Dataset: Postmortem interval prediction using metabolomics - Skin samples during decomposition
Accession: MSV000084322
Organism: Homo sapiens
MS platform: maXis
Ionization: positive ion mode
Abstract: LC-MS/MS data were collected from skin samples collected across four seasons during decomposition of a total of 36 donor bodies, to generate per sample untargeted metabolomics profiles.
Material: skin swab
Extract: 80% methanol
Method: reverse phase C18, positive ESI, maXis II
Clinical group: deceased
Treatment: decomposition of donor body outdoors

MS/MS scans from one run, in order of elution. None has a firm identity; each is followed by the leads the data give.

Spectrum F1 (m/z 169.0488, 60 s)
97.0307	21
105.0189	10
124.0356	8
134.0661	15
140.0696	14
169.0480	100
Ion formula probably C8H9O4+. This scan alone may not settle the call.

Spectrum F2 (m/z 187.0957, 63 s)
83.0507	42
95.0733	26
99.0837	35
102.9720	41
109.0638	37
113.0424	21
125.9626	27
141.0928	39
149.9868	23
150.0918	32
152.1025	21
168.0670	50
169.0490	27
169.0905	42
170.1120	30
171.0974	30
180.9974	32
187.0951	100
Ion formula probably C9H15O4+. This scan alone may not settle the call.

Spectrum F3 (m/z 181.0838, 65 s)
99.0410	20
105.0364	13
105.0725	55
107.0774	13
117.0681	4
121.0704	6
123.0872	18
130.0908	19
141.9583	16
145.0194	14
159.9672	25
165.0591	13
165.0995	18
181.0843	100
Ion formula probably C10H13O3+. This scan alone may not settle the call.

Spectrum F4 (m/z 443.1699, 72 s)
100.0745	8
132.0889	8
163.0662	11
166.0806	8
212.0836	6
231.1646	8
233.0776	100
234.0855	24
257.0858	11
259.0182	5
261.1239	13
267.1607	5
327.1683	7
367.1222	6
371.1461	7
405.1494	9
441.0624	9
Ion formula probably C22H28NaO8+. This scan alone may not settle the call. Confidence 0.88.

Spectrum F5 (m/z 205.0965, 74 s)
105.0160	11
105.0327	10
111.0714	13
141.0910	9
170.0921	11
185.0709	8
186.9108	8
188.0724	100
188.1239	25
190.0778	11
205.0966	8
Ion formula probably C11H13N2O2+. Confidence 0.77.

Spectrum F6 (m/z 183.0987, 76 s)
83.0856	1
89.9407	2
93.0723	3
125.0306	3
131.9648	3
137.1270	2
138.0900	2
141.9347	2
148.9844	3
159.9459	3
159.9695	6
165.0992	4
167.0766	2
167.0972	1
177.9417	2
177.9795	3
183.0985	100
Reads as inorganic or metal-containing ion. This scan alone may not settle the call. Confidence 0.78.

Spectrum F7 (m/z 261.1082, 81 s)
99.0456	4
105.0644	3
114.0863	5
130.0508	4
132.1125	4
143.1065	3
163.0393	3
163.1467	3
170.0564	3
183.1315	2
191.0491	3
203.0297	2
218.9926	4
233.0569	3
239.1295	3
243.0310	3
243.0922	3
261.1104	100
Ion formula probably C13H18NaO4+. Another ion of the same compound would help confirm this.

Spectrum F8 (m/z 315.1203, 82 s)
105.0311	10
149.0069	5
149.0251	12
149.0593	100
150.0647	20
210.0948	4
[M+H]+ of C18H18O5; best candidate, uncertain: Diethylene glycol dibenzoate, O=C(OCCOCCOC(=O)c1ccccc1)c1ccccc1. This scan alone may not settle the call. Confidence 0.63.
Structure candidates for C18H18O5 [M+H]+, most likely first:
Diethylene glycol dibenzoate, O=C(OCCOCCOC(=O)c1ccccc1)c1ccccc1: 63%
something else: 37%

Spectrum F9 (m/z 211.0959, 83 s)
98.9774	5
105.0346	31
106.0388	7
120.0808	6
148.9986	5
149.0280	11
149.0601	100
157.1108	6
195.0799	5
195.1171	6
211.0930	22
[M+H]+ of C11H14O4, probably 2-(2-Hydroxyethoxy)ethyl benzoate, O=C(OCCOCCO)c1ccccc1. This scan alone may not settle the call. Confidence 0.77.
Structure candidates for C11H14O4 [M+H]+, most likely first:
2-(2-Hydroxyethoxy)ethyl benzoate, O=C(OCCOCCO)c1ccccc1: 77%
something else: 23%

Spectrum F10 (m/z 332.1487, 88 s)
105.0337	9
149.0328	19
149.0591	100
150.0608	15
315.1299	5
Fragment formulas: 149.0591 C9H9O2+, 105.0337 C7H5O+. [M+NH4]+ of C18H18O5, probably Diethylene glycol dibenzoate, O=C(OCCOCCOC(=O)c1ccccc1)c1ccccc1. Confidence 0.81.
Structure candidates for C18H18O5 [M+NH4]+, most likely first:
Diethylene glycol dibenzoate, O=C(OCCOCCOC(=O)c1ccccc1)c1ccccc1: 81%
something else: 19%

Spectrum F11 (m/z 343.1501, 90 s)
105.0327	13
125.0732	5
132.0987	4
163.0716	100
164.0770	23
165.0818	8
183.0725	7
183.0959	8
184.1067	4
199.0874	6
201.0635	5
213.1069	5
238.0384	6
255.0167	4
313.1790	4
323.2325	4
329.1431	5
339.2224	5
Ion formula C20H23O5+; adduct and structure open. This scan alone may not settle the call. Much of the strong signal is not assigned to this ion.

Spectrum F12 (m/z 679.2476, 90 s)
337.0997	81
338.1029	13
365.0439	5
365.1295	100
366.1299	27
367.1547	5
Ion formula probably C35H35N8O5S+. This scan alone may not settle the call. Confidence 0.65.
Structure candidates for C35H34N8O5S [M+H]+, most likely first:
[C-]#[N+]C(=Cc1cc2c(s1)-c1ccc(N(C)CCOC(=O)NCc3ccc(COc4nc(N)nc5nc[nH]c45)cc3)cc1C2(C)C)C(=O)OC: 17%
COC(=O)C(C#N)=Cc1cc2c(s1)-c1ccc(N(C)CCOC(=O)NCc3ccc(COc4nc(N)nc5nc[nH]c45)cc3)cc1C2(C)C: 8%
something else: 75%

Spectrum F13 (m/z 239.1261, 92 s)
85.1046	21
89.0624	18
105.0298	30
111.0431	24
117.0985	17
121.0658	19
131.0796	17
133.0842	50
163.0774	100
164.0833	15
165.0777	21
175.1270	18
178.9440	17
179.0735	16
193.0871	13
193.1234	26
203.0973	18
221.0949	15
Ion formula C13H19O4+; adduct and structure open. This scan alone may not settle the call. Much of the strong signal is not assigned to this ion.

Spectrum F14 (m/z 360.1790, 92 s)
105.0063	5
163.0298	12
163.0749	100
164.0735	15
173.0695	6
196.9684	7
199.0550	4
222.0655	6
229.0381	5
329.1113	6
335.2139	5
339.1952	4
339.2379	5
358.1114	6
Likely Di(propylene glycol) dibenzoate, CC(COCC(C)OC(=O)c1ccccc1)OC(=O)c1ccccc1 or a close isomer (C20H22O5, [M+NH4]+). Likely class: Benzene and substituted derivatives. This scan alone may not settle the call. Confidence 0.79.
Structure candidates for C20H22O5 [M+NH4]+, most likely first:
Di(propylene glycol) dibenzoate, CC(COCC(C)OC(=O)c1ccccc1)OC(=O)c1ccccc1: 46%
2-(2-benzoyloxypropoxy)propyl benzoate, CC(COC(=O)c1ccccc1)OCC(C)OC(=O)c1ccccc1: 19%
2-(1-benzoyloxypropan-2-yloxy)propyl benzoate, CC(COC(=O)c1ccccc1)OC(C)COC(=O)c1ccccc1: 9%
3-(3-benzoyloxypropoxy)propyl benzoate, O=C(OCCCOCCCOC(=O)c1ccccc1)c1ccccc1: 8%
something else: 18%

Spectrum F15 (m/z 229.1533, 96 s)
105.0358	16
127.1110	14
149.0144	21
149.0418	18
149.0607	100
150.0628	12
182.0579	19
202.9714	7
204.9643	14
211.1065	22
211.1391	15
Candidate ion formulas, none certain: C11H21N2O3+ (8% of fragment height). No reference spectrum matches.

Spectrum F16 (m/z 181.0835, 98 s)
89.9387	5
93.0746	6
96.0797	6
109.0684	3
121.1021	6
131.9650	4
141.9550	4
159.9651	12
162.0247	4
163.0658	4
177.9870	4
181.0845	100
Ion formula probably C10H13O3+. This scan alone may not settle the call.

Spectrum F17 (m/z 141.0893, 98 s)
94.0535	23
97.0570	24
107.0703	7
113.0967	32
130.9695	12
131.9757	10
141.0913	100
Ion formula probably C8H13O2+. This scan alone may not settle the call.

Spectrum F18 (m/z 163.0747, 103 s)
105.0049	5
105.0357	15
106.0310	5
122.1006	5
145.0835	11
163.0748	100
Ion formula probably C10H11O2+. This scan alone may not settle the call.

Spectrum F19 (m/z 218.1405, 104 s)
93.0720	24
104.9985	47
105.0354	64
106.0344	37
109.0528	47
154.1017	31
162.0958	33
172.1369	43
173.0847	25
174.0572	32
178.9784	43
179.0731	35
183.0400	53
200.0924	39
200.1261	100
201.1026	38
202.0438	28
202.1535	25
Losses from the precursor: C2H7N to 173.0847, CH2O2 to 172.1369. Ion formula C10H20NO4+; adduct and structure open. This scan alone may not settle the call.

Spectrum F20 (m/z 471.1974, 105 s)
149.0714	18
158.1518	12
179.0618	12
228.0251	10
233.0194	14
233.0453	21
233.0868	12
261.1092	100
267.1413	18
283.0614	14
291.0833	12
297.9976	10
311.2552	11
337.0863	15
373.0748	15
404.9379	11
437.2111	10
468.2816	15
C24H32NaO8+; most likely C24H32O8 as [M+Na]+. No structure assigned. This scan alone may not settle the call. Confidence 0.76.

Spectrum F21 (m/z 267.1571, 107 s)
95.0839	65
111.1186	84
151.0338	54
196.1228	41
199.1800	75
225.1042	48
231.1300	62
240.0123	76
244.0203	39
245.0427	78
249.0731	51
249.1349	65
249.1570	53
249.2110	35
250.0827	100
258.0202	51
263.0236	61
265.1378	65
By mass alone: 111.1186 C8H15+. No formula scored well. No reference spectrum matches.

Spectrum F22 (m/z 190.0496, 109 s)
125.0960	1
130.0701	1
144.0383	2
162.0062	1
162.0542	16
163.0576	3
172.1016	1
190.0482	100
Losses from the precursor: CO to 162.0542. C10H8NO3+; most likely C10H7NO3 as [M+H]+. No structure assigned. Confidence 0.87.
Structure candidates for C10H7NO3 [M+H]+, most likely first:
Kynurenic acid, O=C(O)c1cc(=O)c2ccccc2[nH]1: 30%
8-hydroxy-2-quinolinecarboxylic acid, O=C(O)c1ccc2cccc(O)c2n1: 5%
2-methyl-1,3-dioxoisoindole-4-carbaldehyde, CN1C(=O)c2cccc(C=O)c2C1=O: 4%
something else: 61%

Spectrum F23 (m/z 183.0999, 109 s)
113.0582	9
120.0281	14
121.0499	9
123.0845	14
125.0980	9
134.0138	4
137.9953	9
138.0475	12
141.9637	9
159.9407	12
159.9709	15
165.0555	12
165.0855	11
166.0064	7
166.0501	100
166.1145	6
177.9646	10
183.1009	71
Ion formula probably C10H15O3+. This scan alone may not settle the call. Much of the strong signal is not assigned to this ion.

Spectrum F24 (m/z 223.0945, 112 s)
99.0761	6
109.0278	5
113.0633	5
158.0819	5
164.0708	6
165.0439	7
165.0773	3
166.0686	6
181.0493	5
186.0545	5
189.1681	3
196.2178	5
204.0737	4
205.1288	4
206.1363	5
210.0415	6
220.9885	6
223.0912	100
Losses from the precursor: C3H6 to 181.0493. No formula scored well. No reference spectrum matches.

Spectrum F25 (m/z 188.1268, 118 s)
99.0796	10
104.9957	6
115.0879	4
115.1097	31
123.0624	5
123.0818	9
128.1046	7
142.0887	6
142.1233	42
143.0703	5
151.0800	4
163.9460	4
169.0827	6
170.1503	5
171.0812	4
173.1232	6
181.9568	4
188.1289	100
Losses from the precursor: C2H7N to 143.0703, CH2O2 to 142.1233. Ion formula probably C9H18NO3+.
